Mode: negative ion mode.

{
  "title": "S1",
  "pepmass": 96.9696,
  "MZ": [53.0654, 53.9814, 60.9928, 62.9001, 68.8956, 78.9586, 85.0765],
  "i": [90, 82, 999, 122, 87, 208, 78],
  "ann": ["", "", "CHO3-", "", "", "CClO2-", ""]
}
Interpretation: Likely formula CH3ClO3 ([M-H]-, ion CH2ClO3-). A better scan would help confirm this. Retention 19.6 min. Energy setting: 35.
Candidates, with the chance of each: chloromethanetriol, OC(O)(O)Cl as [M-H]-, p=0.21; Carbonic acid, O=C(O)O as [M+Cl]-, p=0.13; something else, p=0.66

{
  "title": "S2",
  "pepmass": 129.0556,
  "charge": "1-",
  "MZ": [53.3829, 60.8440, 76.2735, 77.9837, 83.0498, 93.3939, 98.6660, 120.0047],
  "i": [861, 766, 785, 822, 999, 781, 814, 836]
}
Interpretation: Ion formula probably C6H9O3-. Some main peaks are unassigned, so the spectrum may be mixed. Retention 19.6 min. Energy setting: 35.

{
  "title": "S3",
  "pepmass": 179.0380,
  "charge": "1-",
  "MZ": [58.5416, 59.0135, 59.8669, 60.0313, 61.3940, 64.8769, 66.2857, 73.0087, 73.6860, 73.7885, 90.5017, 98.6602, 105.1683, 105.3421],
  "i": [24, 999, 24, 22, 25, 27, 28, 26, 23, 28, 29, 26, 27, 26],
  "ann": ["", "C2H3O2-", "", "", "", "", "", "", "", "", "", "", "", ""]
}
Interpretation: Likely formula C6H12O4S ([M-H]-, ion C6H11O4S-). A better scan would help confirm this. Retention 19.6 min. Energy setting: 35.

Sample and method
Species: Vibrio cholerae
Mass spectrometer: Thermo Fusion Orbitrap
Study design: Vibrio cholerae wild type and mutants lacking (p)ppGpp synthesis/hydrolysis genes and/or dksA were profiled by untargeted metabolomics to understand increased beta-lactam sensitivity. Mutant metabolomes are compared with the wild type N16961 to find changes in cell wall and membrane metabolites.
Sample metadata: strain: N16961 background; method: hilic neg; material: bacterial cells; genotype: wild type; sample source: Bacterial origin
Data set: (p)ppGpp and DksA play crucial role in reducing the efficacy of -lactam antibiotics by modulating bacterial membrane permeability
